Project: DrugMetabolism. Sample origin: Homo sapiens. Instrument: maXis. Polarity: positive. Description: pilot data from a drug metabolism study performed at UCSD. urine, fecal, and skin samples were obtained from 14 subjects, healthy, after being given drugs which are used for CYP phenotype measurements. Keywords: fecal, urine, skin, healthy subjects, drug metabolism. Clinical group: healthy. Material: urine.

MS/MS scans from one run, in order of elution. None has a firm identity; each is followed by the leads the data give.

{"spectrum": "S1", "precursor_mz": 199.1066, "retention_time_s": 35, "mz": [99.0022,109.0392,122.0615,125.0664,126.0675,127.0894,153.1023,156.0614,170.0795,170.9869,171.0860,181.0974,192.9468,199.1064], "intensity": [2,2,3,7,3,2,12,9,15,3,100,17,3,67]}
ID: Ion formula probably C9H15N2O3+.

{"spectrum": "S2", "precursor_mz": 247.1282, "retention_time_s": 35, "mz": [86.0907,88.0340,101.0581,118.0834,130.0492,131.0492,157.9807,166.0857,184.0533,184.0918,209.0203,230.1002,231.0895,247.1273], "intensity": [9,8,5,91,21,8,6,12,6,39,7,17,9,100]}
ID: Likely formula C10H18N2O5 ([M+H]+, ion C10H19N2O5+).

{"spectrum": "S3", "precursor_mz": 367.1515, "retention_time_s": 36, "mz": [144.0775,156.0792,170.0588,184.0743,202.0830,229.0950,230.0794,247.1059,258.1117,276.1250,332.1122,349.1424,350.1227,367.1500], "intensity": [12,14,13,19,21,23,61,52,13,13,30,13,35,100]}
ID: Losses from the precursor: NH3 to 350.1227, H2O + NH3 to 332.1122. Formula candidates: C14H27N2O7S+ 0.30. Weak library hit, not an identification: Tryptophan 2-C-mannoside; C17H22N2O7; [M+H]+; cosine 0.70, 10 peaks.

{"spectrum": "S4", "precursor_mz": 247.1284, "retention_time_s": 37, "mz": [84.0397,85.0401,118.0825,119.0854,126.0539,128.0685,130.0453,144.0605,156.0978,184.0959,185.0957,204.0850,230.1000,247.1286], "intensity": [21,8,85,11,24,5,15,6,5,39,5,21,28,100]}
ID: Ion formula probably C10H19N2O5+. This scan alone may not settle the call.

{"spectrum": "S5", "precursor_mz": 367.1509, "retention_time_s": 38, "mz": [144.0781,156.0790,188.0680,202.0844,205.0972,229.0964,230.0811,247.1077,258.1116,276.1236,332.1145,349.1408,350.1223,367.1501], "intensity": [10,8,9,13,10,15,37,49,8,14,16,10,13,100], "ion": ["","C11H10N+","","C12H12NO2+","C11H13N2O2+","C13H13N2O2+","C13H12NO3+","C13H15N2O3+","C15H16NO3+","C15H18NO4+","","","C17H20NO7+","precursor"]}
ID: [M+H]+ of C17H22N2O7; probably 1-beta-D-Glucopyranosyl-L-tryptophan, NC(Cc1cn(C2OC(CO)C(O)C(O)C2O)c2ccccc12)C(=O)O or a near isomer. Estimated probability 0.73.
Structure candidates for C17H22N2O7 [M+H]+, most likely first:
Tryptophan 2-C-mannoside, NC(Cc1c(C2OC(CO)C(O)C(O)C2O)[nH]c2ccccc12)C(=O)O (0.30)
O=C(O)C1Cc2c([nH]c3ccccc23)C(C(O)C(O)C(O)C(O)CO)N1 (0.12)
1-beta-D-Glucopyranosyl-L-tryptophan, NC(Cc1cn(C2OC(CO)C(O)C(O)C2O)c2ccccc12)C(=O)O (0.10)
other (0.48)

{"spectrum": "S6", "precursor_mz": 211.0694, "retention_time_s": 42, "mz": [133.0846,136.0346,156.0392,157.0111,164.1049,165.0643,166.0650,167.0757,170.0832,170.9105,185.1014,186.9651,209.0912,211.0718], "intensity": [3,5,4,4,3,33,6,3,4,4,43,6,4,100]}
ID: Composition C9H11N2O4+; not identified further. This scan alone may not settle the call.

{"spectrum": "S7", "precursor_mz": 250.0929, "retention_time_s": 43, "mz": [108.0328,112.0443,126.0583,136.0591,138.0531,139.0571,168.0654,186.0750,187.9636,203.0473,205.0876,208.0830,223.1445,250.0937], "intensity": [7,6,10,100,14,5,9,10,4,4,5,4,6,94], "ion": ["","","","","","","C8H10NO3+","C6H10N4O3+•","","","","C8H10N5O2+","",""]}
ID: Composition C10H12N5O3+; not identified further. This scan alone may not settle the call. Estimated probability 0.96.
Structure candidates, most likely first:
Adenosine, Nc1ncnc2c1ncn2C1OC(CO)C(O)C1O as [M+H-H2O]+ (0.30)
Nc1ncnc2c1ncn2C1OC(CO)=CC1O as [M+H]+ (0.06)
5-(6-aminopurin-9-yl)-3-hydroxyoxolane-2-carbaldehyde, Nc1ncnc2c1ncn2C1CC(O)C(C=O)O1 as [M+H]+ (0.04)
other (0.60)

{"spectrum": "S8", "precursor_mz": 250.0929, "retention_time_s": 44, "mz": [115.1105,127.0600,136.0587,138.0502,163.0697,168.0617,177.0617,186.0217,186.0743,189.0584,204.0859,232.0300,243.9613,250.0943], "intensity": [2,3,100,7,3,11,4,3,18,3,27,4,3,96], "ion": ["","","","","","","","","C6H10N4O3+•","","C9H10N5O+","","","precursor"]}
ID: Composition C10H12N5O3+; not identified further. This scan alone may not settle the call. Estimated probability 0.95.
Structure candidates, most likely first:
Adenosine, Nc1ncnc2c1ncn2C1OC(CO)C(O)C1O as [M+H-H2O]+ (0.30)
Nc1ncnc2c1ncn2C1OC(CO)=CC1O as [M+H]+ (0.06)
5-(6-aminopurin-9-yl)-3-hydroxyoxolane-2-carbaldehyde, Nc1ncnc2c1ncn2C1CC(O)C(C=O)O1 as [M+H]+ (0.04)
other (0.60)

{"spectrum": "S9", "precursor_mz": 213.0976, "retention_time_s": 44, "mz": [89.0508,91.0179,111.0528,134.0596,139.0008,168.0207,170.0796,171.0831,185.1018,186.1074,195.0765,196.0951,199.9898,213.0987], "intensity": [8,5,3,8,5,4,34,8,100,8,5,4,6,27], "ion": ["","","","","","","","","C7H13N4O2+","","","","","precursor"]}
ID: Tentatively CN(C=O)c1c(N)n(C)c(=O)n(C)c1=O (C8H12N4O3, [M+H]+). Likely class: Diazines. This scan alone may not settle the call. Estimated probability 0.67.
Structure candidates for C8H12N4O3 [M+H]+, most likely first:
CN(C=O)c1c(N)n(C)c(=O)n(C)c1=O (0.67)
other (0.33)

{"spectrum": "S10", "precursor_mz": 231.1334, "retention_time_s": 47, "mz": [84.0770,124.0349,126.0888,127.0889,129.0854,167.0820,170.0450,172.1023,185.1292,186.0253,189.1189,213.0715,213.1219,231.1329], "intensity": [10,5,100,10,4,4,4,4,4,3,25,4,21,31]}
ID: Ion formula probably C10H19N2O4+. Much of the strong signal is not assigned to this ion.

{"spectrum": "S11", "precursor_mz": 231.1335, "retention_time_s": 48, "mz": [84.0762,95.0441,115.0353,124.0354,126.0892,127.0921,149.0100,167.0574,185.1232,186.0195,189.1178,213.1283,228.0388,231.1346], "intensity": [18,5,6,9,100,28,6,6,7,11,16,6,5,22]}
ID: Composition C10H19N2O4+; not identified further. This scan alone may not settle the call. Much of the strong signal is not assigned to this ion.

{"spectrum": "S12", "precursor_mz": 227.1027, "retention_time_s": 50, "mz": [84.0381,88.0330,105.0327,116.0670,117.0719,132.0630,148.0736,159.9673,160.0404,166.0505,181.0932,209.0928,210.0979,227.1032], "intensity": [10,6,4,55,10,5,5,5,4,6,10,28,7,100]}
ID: Composition C10H15N2O4+; not identified further.

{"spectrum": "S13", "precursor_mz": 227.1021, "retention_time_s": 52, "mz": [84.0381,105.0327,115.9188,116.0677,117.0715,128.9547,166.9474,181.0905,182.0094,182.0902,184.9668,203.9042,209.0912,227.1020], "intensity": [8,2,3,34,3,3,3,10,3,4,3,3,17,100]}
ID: Composition C10H15N2O4+; not identified further. This scan alone may not settle the call.

{"spectrum": "S14", "precursor_mz": 413.1235, "retention_time_s": 52, "mz": [97.0230,119.0320,130.0468,136.0581,162.0174,164.0367,200.0398,218.0488,218.1377,242.0464,260.0616,261.0585,278.0729,413.1238], "intensity": [12,5,8,100,10,6,7,10,4,9,7,7,9,38], "ion": ["","","","","","C5H10NO3S+","C5H6N5O4+","","","C10H12NO4S+","C7H10N5O6+","","","precursor"]}
ID: Likely formula C15H20N6O6S ([M+H]+, ion C15H21N6O6S+). Likely class: 5'-deoxyribonucleosides. This scan alone may not settle the call. Estimated probability 0.93.
Structure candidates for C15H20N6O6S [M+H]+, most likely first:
CC(=O)NC(CSCC1OC(n2cnc3c(N)ncnc32)C(O)C1O)C(=O)O (in silico) (0.19)
other (0.81)

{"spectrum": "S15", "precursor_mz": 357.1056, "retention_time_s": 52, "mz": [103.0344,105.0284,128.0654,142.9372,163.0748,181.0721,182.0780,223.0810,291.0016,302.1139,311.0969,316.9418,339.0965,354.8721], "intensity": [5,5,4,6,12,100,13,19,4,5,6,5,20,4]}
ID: Formula candidates: C19H15F2N2O3+ 0.57; C16H16F3N2O4+ 0.31. If right, neutral C19H14F2N2O3, [M+H]+. Assuming C19H15F2N2O3+: main product ions: 311.0969 C18H13F2N2O+, 105.0284 C2H5N2O3+, 103.0344 C5H5F2+.

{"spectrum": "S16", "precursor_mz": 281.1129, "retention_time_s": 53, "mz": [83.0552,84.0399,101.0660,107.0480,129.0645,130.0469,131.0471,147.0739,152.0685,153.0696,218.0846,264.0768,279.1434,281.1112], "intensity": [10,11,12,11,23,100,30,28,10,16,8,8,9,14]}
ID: Composition C13H17N2O5+; not identified further. This scan alone may not settle the call. Much of the strong signal is not assigned to this ion.

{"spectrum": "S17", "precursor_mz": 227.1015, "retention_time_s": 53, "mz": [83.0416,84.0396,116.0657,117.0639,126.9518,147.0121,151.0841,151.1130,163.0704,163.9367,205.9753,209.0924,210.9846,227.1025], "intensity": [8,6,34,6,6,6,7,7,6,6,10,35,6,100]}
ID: Composition C10H15N2O4+; not identified further. This scan alone may not settle the call.

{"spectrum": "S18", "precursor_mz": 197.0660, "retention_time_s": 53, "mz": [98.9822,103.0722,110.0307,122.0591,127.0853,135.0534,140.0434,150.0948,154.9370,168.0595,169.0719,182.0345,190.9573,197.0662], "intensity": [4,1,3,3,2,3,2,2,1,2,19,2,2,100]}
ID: Composition C7H9N4O3+; not identified further. This scan alone may not settle the call.

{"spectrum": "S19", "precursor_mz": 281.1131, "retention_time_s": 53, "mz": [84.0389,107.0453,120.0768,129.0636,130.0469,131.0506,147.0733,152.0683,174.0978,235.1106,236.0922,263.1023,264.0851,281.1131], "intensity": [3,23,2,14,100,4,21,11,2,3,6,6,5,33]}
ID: Likely formula C13H16N2O5 ([M+H]+, ion C13H17N2O5+). Much of the strong signal is not assigned to this ion.

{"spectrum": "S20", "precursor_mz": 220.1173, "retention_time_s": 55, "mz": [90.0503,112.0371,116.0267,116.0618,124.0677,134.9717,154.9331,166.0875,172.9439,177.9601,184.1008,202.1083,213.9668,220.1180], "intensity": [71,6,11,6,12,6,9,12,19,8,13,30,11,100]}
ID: Composition C9H18NO5+; not identified further.

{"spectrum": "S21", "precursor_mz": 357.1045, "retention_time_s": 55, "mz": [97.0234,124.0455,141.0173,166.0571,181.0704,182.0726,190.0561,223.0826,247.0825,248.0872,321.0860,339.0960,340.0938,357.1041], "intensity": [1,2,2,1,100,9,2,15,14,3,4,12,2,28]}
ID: Losses from the precursor: C6H8O6 to 181.0704. Formula candidates: C16H16F3N2O4+ 0.20.

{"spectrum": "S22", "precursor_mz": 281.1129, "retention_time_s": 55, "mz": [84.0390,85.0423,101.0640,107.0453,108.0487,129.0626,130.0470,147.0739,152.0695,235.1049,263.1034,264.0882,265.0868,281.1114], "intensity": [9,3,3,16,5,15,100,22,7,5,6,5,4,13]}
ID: Composition C13H17N2O5+; not identified further. This scan alone may not settle the call. Much of the strong signal is not assigned to this ion.

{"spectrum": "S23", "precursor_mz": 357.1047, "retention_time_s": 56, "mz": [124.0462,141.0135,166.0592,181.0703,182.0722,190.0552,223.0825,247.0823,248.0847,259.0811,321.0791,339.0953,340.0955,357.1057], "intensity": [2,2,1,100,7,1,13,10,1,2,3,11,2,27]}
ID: Losses from the precursor: C6H8O6 to 181.0703. Formula candidates: C16H16F3N2O4+ 0.35; C13H17N4O8+ 0.26; C16H18N2NaO6+ 0.13.

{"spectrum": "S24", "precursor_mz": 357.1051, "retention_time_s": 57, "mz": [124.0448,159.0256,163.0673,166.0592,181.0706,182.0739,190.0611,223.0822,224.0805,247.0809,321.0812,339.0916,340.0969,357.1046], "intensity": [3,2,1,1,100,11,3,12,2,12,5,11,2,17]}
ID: Losses from the precursor: H2O to 339.0916, C6H8O6 to 181.0706. Formula candidates: C16H16F3N2O4+ 0.37.

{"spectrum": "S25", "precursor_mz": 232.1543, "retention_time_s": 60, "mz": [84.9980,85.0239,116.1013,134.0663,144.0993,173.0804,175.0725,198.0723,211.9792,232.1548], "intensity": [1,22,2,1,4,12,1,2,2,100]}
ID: Composition C11H22NO4+; not identified further.

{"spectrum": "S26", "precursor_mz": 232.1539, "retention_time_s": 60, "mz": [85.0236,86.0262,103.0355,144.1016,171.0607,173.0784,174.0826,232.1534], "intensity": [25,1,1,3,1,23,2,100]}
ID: Composition C11H22NO4+; not identified further. This scan alone may not settle the call.

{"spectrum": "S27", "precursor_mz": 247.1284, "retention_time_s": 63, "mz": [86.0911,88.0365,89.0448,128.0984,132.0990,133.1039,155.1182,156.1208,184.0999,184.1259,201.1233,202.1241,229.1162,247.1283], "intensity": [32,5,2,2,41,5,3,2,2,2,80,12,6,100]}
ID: Composition C10H19N2O5+; not identified further. This scan alone may not settle the call.

{"spectrum": "S28", "precursor_mz": 213.0974, "retention_time_s": 63, "mz": [89.0542,100.0250,148.9860,152.0520,162.0059,169.0634,170.0772,171.0814,185.0117,185.1018,186.0926,194.0477,199.0498,213.0964], "intensity": [3,2,2,3,2,2,35,5,3,100,4,3,3,23], "ion": ["","","","","","","","","","C7H13N4O2+","","","","precursor"]}
ID: Tentatively CN(C=O)c1c(N)n(C)c(=O)n(C)c1=O (C8H12N4O3, [M+H]+). Likely class: Diazines. This scan alone may not settle the call. Estimated probability 0.56.
Structure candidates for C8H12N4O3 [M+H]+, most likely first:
CN(C=O)c1c(N)n(C)c(=O)n(C)c1=O (0.56)
other (0.44)

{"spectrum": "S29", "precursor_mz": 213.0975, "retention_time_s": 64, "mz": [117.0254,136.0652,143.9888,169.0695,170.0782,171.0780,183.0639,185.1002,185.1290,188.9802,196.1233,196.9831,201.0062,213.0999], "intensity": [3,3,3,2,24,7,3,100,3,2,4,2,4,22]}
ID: Composition C8H13N4O3+; not identified further. This scan alone may not settle the call.
